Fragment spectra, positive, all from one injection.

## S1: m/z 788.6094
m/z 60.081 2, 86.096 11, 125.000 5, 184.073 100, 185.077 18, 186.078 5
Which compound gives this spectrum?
Best ion formula, uncertain: C44H85NO8P+. The selected precursor is its M+2 isotope peak. Retention 7.0 min.

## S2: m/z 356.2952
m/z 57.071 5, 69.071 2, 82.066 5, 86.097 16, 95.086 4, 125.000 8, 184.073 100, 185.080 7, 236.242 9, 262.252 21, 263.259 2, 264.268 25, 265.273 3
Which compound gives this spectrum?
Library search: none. Formula: undetermined. Fragments with one fitting formula: 86.097 C5H12N+, 57.071 C4H9+. Retention 6.6 min.

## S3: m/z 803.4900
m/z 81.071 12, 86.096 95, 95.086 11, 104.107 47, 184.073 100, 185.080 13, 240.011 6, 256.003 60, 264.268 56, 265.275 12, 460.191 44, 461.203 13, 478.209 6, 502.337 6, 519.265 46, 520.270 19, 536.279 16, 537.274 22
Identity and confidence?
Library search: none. Formula: undetermined. Fragments with one fitting formula: 104.107 C5H14NO+, 95.086 C7H11+, 86.096 C5H12N+, 81.071 C6H9+. Often a marker: 104.107 (choline); isomers are possible. Retention 7.8 min.

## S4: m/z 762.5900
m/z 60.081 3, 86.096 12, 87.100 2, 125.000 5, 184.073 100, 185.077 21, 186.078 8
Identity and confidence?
Probably PC 34:1, C42H82NO8P, as [M+H]+. The selected precursor is its M+2 isotope peak. Retention 6.2 min.

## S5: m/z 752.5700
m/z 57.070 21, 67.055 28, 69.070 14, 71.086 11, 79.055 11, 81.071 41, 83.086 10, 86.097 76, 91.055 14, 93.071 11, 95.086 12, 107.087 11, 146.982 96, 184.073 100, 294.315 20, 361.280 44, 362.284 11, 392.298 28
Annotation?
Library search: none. Formula: undetermined. Fragments with one fitting formula: 95.086 C7H11+, 93.071 C7H9+, 91.055 C7H7+, 86.097 C5H12N+, 83.086 C6H11+, 81.071 C6H9+, 79.055 C6H7+, 71.086 C5H11+, 69.070 C5H9+, 67.055 C5H7+, 57.070 C4H9+. Retention 6.5 min.

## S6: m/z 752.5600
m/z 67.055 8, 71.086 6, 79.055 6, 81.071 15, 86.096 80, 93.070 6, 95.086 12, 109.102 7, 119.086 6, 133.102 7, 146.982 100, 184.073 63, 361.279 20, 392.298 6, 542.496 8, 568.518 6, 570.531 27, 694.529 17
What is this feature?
Best ion formula, uncertain: C43H79NO7P+. Class: Glycerophospholipids. Retention 7.1 min.
Peaks:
694.529 C41H75O6P+•
184.073 C5H15NO4P+
119.086 C9H11+
109.102 C8H13+
95.086 C7H11+
93.070 C7H9+
86.096 C5H12N+
81.071 C6H9+
79.055 C6H7+
71.086 C5H11+
67.055 C5H7+

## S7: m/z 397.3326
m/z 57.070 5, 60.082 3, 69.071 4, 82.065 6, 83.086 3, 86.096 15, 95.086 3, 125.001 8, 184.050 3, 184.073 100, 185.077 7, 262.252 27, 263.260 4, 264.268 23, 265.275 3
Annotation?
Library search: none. Tentative formulas, best first: C25H41N4+ 0.08. Fragments with one fitting formula: 86.096 C5H12N+, 82.065 C5H8N+, 57.070 C4H9+. Retention 7.6 min.

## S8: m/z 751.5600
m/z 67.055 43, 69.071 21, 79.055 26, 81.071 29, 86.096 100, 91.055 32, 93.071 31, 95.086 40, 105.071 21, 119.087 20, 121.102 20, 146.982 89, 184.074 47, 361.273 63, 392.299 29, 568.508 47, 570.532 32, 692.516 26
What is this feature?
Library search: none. Formula: undetermined. Fragments with one fitting formula: 95.086 C7H11+, 93.071 C7H9+, 91.055 C7H7+, 86.096 C5H12N+, 81.071 C6H9+, 79.055 C6H7+, 69.071 C5H9+, 67.055 C5H7+. Often a marker: 91.055 (benzyl or tropylium); isomers are possible. Retention 7.4 min.

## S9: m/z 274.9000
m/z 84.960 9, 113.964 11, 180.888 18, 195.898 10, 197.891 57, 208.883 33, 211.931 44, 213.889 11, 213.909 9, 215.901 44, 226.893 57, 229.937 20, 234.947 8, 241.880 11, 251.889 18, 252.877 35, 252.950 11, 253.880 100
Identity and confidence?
Likely inorganic or metal-containing ion. Retention 7.9 min.

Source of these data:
Instrument: Q Exactive
Method: C18 RP-UHPLC, positive mode, Q Exactive
Run type: blank
Data set: ONR HumanStudy
Accession: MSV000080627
